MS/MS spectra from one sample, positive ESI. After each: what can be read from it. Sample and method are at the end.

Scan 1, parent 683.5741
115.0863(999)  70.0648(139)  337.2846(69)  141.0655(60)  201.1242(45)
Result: By mass alone: 141.0655 C6H9N2O2+, 115.0863 C5H11N2O+, 70.0648 C4H8N+. tR 20.8 min.

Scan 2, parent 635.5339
115.0864(999)[C5H11N2O+]  635.5331(584)[C38H71N2O5+ (precursor)]  70.0647(229)[C4H8N+]  95.0847(40)[C7H11+]
Result: Tentative composition C38H71N2O5+. tR 20.9 min.
Candidates for C38H70N2O5 [M+H]+, with the chance of each: 0.06 CCCCCC=CCC=CCCCCCCCCCCCC(=O)OC(CCCC)CCCCCC(=O)NC(CCCN)C(=O)O; 0.04 CCCCCCC=CCC=CCCCCCCCC(=O)OC(CCCCCC)CCCCCCC(=O)NC(CCCN)C(=O)O; 0.04 CCCCCC=CCC=CCCCCCCCCCC(=O)OC(CCCCCC)CCCCCC(=O)NC(CCCN)C(=O)O; 0.04 CCCCCCC=CCC=CCCCCCCCCCC(=O)OC(CCCCC)CCCCCC(=O)NC(CCCN)C(=O)O; 0.82 none of these

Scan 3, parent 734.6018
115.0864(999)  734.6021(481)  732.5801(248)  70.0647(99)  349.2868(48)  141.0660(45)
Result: By mass alone: 115.0864 C5H11N2O+, 70.0647 C4H8N+. tR 21.0 min.

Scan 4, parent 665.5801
115.0863(999)[C5H11N2O+]  665.5798(691)[C40H77N2O5+ (precursor)]  70.0646(223)[C4H8N+]  133.0972(89)[C5H13N2O2+]
Result: Tentatively CCCCCCCCCC=CCCCCCCCCCC(=O)OC(CCCCCC)CCCCCCC(=O)NC(CCCN)C(=O)O or a related isomer (C40H76N2O5, [M+H]+). Likely class: Carboxylic acids and derivatives. tR 21.0 min.

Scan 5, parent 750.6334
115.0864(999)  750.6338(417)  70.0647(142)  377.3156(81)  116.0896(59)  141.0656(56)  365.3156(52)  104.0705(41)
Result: By mass alone: 141.0656 C6H9N2O2+, 115.0864 C5H11N2O+, 70.0647 C4H8N+. tR 20.9 min.

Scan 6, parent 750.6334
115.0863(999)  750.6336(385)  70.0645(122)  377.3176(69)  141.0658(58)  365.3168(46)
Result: By mass alone: 141.0658 C6H9N2O2+, 115.0863 C5H11N2O+, 70.0645 C4H8N+. tR 21.0 min.

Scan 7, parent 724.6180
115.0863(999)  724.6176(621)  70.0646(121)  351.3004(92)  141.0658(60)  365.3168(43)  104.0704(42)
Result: By mass alone: 141.0658 C6H9N2O2+, 115.0863 C5H11N2O+, 70.0646 C4H8N+. tR 20.9 min.

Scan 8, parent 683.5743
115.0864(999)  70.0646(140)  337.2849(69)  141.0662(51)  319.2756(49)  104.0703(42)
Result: By mass alone: 115.0864 C5H11N2O+, 70.0646 C4H8N+. tR 20.9 min.

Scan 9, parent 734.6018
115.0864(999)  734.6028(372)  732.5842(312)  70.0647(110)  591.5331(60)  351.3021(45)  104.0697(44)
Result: By mass alone: 115.0864 C5H11N2O+, 70.0647 C4H8N+. tR 20.9 min.

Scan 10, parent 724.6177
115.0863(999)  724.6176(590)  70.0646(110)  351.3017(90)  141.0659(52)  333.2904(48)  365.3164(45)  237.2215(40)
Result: By mass alone: 141.0659 C6H9N2O2+, 115.0863 C5H11N2O+, 70.0646 C4H8N+. tR 20.9 min.

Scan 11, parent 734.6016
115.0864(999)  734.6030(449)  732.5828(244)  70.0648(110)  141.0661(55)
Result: By mass alone: 115.0864 C5H11N2O+, 70.0648 C4H8N+. tR 20.9 min.

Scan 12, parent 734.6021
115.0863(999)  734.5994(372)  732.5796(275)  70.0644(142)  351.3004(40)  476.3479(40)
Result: By mass alone: 115.0863 C5H11N2O+, 70.0644 C4H8N+. tR 20.9 min.

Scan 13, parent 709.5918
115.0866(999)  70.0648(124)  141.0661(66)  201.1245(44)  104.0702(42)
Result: By mass alone: 115.0866 C5H11N2O+, 70.0648 C4H8N+. tR 21.0 min.

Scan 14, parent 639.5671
115.0864(999)[C5H11N2O+]  639.5661(741)[C38H75N2O5+ (precursor)]  70.0646(239)[C4H8N+]  133.0971(63)[C5H13N2O2+]  352.2846(62)[C21H38NO3+]
Result: Ion C38H75N2O5+, likely [M+H]+ of C38H74N2O5; structure open. tR 21.0 min.
Candidates for C38H74N2O5 [M+H]+, with the chance of each: 0.08 CCCCCCCCCCCCCCCCC(=O)OC(CCCCCCCCCCCCC)CC(=O)NC(CCCN)C(=O)O (in silico); 0.03 CCCCCCCCCCCCCCCCC(=O)OC(CCCCCCCC)CCCCCCC(=O)NC(CCCN)C(=O)O; 0.03 CC(C)CCCCCCCCCCCCCC(=O)OC(CCCCCCCCCCC(C)C)CC(=O)NC(CCCN)C(=O)O (in silico); 0.86 none of these

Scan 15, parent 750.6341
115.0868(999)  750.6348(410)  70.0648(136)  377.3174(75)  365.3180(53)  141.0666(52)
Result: By mass alone: 115.0868 C5H11N2O+, 70.0648 C4H8N+. tR 21.0 min.

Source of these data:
Sample origin: Vibrio
Instrument: impact II
Extract: Wet
Strain: MCA25
Medium: agar
Data set: Bacterial Isolates from Scleractinia Coral
MassIVE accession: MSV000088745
